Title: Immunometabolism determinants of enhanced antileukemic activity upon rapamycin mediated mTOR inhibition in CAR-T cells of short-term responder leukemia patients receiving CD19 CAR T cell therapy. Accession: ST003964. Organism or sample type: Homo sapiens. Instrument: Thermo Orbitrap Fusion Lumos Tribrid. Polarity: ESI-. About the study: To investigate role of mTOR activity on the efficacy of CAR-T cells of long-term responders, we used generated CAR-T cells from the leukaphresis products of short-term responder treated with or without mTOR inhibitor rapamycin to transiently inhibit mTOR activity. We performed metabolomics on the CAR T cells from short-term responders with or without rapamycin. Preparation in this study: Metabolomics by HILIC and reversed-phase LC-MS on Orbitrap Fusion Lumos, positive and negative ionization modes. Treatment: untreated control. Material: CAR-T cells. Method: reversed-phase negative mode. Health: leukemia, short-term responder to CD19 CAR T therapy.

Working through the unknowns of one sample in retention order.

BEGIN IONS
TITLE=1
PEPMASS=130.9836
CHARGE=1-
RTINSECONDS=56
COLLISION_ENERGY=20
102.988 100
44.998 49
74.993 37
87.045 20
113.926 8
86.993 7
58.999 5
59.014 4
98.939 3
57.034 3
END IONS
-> Reads as magnesium adduct ion (MgC2H3O5-). A better scan would help confirm this.

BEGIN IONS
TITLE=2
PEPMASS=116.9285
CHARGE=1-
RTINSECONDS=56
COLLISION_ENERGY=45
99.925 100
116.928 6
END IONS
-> Likely inorganic or metal-containing ion. A better scan would help confirm this.

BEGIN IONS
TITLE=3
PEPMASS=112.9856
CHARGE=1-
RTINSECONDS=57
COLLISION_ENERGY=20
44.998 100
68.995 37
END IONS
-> Ion formula C2F3O2-; adduct and structure open. Some main peaks are unassigned, so the spectrum may be mixed.

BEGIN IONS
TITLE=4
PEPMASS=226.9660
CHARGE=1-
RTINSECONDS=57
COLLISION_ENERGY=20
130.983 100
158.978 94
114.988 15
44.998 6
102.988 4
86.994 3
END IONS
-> Likely inorganic or metal-containing ion.

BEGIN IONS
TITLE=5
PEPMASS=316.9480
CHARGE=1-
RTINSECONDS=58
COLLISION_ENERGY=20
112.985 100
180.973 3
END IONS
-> Reads as salt cluster ion (C5HO6F6Na2-).

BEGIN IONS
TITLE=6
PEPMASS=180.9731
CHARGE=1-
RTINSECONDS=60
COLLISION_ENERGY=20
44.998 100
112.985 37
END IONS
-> Likely Trifluoroacetic acid, O=C(O)C(F)(F)F (C2HF3O2, [M-H+HCOONa]-). This ion alone may not settle the call.
Peaks:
44.998 = CHO2- (C2F3NaO2 lost)
112.985 = C2F3O2- (CHNaO2 lost)

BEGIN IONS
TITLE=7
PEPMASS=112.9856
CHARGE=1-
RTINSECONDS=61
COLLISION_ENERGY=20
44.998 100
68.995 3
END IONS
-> Tentative composition C2F3O2-. Some main peaks are unassigned, so the spectrum may be mixed.

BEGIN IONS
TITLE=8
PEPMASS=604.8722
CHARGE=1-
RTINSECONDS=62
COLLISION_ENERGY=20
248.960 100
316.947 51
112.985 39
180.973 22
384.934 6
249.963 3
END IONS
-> Likely inorganic or metal-containing ion.

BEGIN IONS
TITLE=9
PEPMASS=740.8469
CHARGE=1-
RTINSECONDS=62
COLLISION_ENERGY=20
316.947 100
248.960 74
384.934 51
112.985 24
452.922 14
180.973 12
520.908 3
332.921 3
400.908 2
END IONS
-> Reads as salt cluster ion (C11H11O22Na9K-).

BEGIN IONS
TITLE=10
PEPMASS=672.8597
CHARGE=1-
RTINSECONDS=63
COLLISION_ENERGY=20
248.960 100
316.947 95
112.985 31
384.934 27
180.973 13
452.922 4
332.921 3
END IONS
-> Likely inorganic or metal-containing ion.

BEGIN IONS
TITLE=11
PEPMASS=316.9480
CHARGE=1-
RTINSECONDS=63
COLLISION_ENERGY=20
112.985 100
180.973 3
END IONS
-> Reads as salt cluster ion (C5HO6F6Na2-).

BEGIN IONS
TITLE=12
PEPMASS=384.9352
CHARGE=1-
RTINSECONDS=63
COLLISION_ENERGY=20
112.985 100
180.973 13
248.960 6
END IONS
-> Reads as salt cluster ion (C6O6F9Na2-).

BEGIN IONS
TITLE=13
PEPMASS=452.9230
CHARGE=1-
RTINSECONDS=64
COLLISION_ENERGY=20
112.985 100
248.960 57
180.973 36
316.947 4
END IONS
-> Likely inorganic or metal-containing ion.

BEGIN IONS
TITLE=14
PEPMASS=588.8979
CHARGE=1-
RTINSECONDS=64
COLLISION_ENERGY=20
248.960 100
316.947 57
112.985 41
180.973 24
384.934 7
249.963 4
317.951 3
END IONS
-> Likely inorganic or metal-containing ion.

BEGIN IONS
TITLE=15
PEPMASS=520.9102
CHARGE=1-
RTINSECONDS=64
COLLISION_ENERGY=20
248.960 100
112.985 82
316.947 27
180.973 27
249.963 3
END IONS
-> Likely inorganic or metal-containing ion.

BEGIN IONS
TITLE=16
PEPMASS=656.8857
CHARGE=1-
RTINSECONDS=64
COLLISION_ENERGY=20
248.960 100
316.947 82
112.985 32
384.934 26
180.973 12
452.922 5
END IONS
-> Likely inorganic or metal-containing ion.

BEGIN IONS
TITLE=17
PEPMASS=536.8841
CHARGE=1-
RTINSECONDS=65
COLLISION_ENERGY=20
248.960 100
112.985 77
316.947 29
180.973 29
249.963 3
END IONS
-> Likely inorganic or metal-containing ion.

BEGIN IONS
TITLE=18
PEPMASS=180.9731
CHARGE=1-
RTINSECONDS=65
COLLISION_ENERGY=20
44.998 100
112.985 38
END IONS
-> Likely Trifluoroacetic acid, O=C(O)C(F)(F)F (C2HF3O2, [M-H+HCOONa]-). This ion alone may not settle the call.
Peaks:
44.998 = CHO2- (C2F3NaO2 lost)
112.985 = C2F3O2- (CHNaO2 lost)

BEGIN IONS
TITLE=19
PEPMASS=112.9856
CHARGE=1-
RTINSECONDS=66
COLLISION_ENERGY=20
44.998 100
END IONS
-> Tentative composition C2F3O2-. Some main peaks are unassigned, so the spectrum may be mixed.

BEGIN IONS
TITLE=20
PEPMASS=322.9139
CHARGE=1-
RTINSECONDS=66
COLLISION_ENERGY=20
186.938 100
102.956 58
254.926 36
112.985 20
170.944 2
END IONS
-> Likely inorganic or metal-containing ion.

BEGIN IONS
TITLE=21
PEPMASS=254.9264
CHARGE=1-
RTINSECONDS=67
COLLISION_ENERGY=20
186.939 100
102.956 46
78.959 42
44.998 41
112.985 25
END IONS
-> Likely inorganic or metal-containing ion.

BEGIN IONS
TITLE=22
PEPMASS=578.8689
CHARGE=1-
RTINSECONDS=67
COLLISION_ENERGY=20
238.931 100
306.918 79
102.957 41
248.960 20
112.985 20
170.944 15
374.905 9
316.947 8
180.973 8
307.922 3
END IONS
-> Likely inorganic or metal-containing ion.

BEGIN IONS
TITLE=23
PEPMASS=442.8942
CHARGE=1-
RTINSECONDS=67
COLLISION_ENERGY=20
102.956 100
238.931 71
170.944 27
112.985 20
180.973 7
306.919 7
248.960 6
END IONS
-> Likely inorganic or metal-containing ion.

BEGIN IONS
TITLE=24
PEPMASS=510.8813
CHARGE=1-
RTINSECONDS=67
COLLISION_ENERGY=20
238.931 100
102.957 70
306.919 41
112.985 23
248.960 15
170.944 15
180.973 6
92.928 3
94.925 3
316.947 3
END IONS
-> Likely inorganic or metal-containing ion.

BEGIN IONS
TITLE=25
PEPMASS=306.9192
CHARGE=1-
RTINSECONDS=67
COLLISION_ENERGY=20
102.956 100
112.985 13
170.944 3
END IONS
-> Likely inorganic or metal-containing ion.

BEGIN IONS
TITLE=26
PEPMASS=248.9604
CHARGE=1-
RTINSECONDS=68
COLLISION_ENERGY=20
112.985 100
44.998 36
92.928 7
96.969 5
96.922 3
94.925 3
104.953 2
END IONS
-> Likely inorganic or metal-containing ion.

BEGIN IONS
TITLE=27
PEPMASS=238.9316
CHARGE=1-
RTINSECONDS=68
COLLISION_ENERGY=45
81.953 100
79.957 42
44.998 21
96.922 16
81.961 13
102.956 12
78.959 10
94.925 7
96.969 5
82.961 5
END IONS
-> Likely inorganic or metal-containing ion.

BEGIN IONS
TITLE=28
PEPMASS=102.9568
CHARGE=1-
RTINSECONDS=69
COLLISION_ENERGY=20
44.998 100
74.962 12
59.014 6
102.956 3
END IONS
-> Reads as salt cluster ion (CHO2ClNa-).

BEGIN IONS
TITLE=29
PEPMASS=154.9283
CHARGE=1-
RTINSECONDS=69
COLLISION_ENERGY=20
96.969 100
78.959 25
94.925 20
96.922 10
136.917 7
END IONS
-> Likely inorganic or metal-containing ion.

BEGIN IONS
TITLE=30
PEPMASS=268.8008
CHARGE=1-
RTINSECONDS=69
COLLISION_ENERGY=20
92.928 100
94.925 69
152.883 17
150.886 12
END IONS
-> Likely inorganic or metal-containing ion.

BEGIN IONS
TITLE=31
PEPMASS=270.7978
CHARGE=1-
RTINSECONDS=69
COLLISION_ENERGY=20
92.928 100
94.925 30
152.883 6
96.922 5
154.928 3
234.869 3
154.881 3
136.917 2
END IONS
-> Likely inorganic or metal-containing ion.

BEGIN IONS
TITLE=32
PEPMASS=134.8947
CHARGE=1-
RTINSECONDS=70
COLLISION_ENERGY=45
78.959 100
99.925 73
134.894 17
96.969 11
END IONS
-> Likely inorganic or metal-containing ion.

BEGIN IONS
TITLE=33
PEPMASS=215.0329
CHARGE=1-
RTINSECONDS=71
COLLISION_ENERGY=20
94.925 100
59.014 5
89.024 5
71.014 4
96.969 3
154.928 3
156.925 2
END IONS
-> Likely inorganic or metal-containing ion.

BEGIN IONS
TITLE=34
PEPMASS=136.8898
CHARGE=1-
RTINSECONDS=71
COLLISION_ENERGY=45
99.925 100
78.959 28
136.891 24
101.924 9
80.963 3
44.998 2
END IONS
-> Likely inorganic or metal-containing ion.
